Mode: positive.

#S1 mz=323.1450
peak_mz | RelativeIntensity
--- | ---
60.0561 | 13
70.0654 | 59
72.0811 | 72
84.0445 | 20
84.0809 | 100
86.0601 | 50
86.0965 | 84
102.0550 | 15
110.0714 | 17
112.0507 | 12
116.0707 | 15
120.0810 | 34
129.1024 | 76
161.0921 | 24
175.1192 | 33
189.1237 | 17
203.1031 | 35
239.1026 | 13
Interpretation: Neutral losses: C6H10O5 to 161.0921. Ranked ion formulas (unconfirmed): C12H23N2O8+ 0.62. If right, neutral C12H22N2O8, [M+H]+. Under C12H23N2O8+: fragment formulas: 239.1026 C11H15N2O4+, 203.1031 C8H15N2O4+, 189.1237 C8H17N2O3+, 161.0921 C6H13N2O3+, 120.0810 C8H10N+, 116.0707 C5H10NO2+, 102.0550 C4H8NO2+, 86.0965 C5H12N+, 86.0601 C4H8NO+, 84.0809 C5H10N+, 84.0445 C4H6NO+, 72.0811 C4H10N+, 70.0654 C4H8N+. It comes off at 19 s.

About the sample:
Sample origin: Bacteroides uniformis
Acquired on: Q Exactive
Study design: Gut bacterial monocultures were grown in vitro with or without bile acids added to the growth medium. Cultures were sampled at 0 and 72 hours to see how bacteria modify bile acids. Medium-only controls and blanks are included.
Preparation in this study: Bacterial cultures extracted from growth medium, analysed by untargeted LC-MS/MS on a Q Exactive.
Strain: G000154205 | Bacteroides_uniformis_AO9
Treatment: no bile acids (control)
Time: 0 h
Material: bacterial culture
Study: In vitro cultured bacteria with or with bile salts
Keywords: Bile acids, Mono-culture
